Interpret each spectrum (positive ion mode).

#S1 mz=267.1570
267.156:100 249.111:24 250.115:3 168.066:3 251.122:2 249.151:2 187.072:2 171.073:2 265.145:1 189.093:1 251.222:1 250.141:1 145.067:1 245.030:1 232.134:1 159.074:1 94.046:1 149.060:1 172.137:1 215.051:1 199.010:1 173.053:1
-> Composition C15H23O4+; not identified further. This scan alone may not settle the call. It comes off at 160 s.

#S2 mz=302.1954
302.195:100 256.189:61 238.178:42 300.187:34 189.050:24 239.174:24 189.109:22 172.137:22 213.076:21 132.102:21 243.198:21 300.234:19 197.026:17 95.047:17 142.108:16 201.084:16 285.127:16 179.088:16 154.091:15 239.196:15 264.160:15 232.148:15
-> Mass differences fit CH2O2 to 256.189, CH2O2 + H2O to 238.178. Fragment formulas: 256.189 C14H26NO3+, 243.198 C14H27O3+, 238.178 C14H24NO2+, 132.102 C6H14NO2+. Tentative composition C15H28NO5+. Some main peaks are unassigned, so the spectrum may be mixed. It comes off at 160 s.

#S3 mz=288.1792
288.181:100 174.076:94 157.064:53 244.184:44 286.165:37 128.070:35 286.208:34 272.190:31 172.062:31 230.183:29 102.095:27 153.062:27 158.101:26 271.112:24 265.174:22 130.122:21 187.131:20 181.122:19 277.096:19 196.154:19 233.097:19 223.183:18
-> Composition C14H26NO5+; not identified further. This scan alone may not settle the call. It comes off at 155 s.

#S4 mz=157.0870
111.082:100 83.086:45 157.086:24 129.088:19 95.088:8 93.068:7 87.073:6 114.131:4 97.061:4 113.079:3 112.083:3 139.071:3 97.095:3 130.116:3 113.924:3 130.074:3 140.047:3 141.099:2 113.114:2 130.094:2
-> Mass differences fit CH2O2 to 111.082, C2H2O3 to 83.086. Composition C8H13O3+; not identified further. This scan alone may not settle the call. Estimated probability 0.93. It comes off at 158 s.
Candidates, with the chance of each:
Suberic acid, O=C(O)CCCCCCC(=O)O as [M+H-H2O]+: 0.11
3,3,5-trimethyloxane-2,6-dione, CC1CC(C)(C)C(=O)OC1=O as [M+H]+: 0.06
3,3,5,5-tetramethyloxolane-2,4-dione, CC1(C)OC(=O)C(C)(C)C1=O as [M+H]+: 0.04
none of these: 0.79

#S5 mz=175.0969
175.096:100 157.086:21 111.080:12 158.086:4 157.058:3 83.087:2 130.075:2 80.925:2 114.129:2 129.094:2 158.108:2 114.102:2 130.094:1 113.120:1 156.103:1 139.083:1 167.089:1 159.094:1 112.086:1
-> Mass differences fit H2O to 157.086, CH2O2 + H2O to 111.080. C8H15O4+; most likely C8H14O4 as [M+H]+. No structure assigned. This scan alone may not settle the call. Estimated probability 0.85. It comes off at 158 s.
Candidates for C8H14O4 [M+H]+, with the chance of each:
Suberic acid, O=C(O)CCCCCCC(=O)O: 0.36
none of these: 0.64

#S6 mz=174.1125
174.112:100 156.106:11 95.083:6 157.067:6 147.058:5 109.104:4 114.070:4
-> Tentative composition C8H16NO3+. It comes off at 161 s.

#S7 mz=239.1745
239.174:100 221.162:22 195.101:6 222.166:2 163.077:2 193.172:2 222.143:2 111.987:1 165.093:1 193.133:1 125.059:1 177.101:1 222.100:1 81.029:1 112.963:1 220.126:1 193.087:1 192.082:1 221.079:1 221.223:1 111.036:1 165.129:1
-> Tentative composition C13H23N2O2+. This ion alone may not settle the call. It comes off at 161 s.

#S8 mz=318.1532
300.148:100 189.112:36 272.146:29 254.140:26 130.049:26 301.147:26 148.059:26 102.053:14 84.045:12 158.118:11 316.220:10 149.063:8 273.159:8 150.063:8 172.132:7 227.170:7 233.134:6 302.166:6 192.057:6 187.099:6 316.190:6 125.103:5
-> Mass differences fit CH2O2 + H2O to 254.140, C5H7NO3 to 189.112. Small ions: 102.053 C4H8NO2+, 84.045 C4H6NO+. No formula scored well. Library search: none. It comes off at 162 s.

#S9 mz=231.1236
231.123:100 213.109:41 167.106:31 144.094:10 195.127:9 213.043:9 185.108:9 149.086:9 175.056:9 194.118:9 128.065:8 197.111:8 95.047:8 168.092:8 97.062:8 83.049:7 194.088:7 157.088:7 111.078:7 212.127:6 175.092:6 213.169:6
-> Tentative composition C11H19O5+. This scan alone may not settle the call. It comes off at 156 s.

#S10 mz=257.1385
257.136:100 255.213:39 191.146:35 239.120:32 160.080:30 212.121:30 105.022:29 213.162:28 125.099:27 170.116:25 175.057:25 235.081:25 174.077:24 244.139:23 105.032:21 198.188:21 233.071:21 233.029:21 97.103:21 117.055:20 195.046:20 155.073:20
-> Tentative composition C13H21O5+. This ion alone may not settle the call. Some main peaks are unassigned, so the spectrum may be mixed. It comes off at 161 s.

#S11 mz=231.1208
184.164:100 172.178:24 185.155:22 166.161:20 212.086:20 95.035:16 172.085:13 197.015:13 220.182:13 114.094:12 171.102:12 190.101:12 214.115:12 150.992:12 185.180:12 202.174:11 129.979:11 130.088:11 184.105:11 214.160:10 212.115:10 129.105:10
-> Mass differences fit C2H4O2 to 171.102. Tentative composition C11H19O5+. This scan alone may not settle the call. Some main peaks are unassigned, so the spectrum may be mixed. It comes off at 159 s.

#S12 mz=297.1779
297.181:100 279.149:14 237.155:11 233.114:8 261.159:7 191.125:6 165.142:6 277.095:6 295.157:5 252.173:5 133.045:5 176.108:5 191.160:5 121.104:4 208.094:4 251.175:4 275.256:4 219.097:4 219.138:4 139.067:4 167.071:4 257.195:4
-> Mass differences fit 2 H2O to 261.159, CH2O2 to 251.175. No formula scored well. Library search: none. It comes off at 154 s.

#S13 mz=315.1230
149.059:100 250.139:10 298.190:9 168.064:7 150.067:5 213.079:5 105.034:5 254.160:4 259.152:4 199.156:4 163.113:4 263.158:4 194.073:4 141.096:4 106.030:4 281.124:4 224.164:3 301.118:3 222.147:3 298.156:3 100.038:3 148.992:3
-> Main product ions: 149.059 C9H9O2+, 105.034 C7H5O+. [M+H]+ of C18H18O5; a weak lead is Diethylene glycol dibenzoate, O=C(OCCOCCOC(=O)c1ccccc1)c1ccccc1 or something close to it. Estimated probability 0.57. It comes off at 160 s.
Candidates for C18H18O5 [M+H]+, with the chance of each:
Diethylene glycol dibenzoate, O=C(OCCOCCOC(=O)c1ccccc1)c1ccccc1: 0.43
none of these: 0.57

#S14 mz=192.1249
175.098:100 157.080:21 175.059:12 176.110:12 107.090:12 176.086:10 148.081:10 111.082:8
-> Mass differences fit NH3 to 175.098. No formula scored well. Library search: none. It comes off at 158 s.

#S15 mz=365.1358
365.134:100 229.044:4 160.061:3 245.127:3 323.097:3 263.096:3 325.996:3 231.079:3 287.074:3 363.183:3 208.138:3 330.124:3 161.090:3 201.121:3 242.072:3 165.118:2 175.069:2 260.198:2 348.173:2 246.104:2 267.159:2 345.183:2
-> Composition C20H22NaO5+; not identified further. This ion alone may not settle the call. It comes off at 155 s.

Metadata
Sample origin: Homo sapiens
Mass spectrometer: maXis
Material: skin swab
Clinical group: deceased
Extract: 80% methanol
Treatment: decomposition of donor body outdoors
Method: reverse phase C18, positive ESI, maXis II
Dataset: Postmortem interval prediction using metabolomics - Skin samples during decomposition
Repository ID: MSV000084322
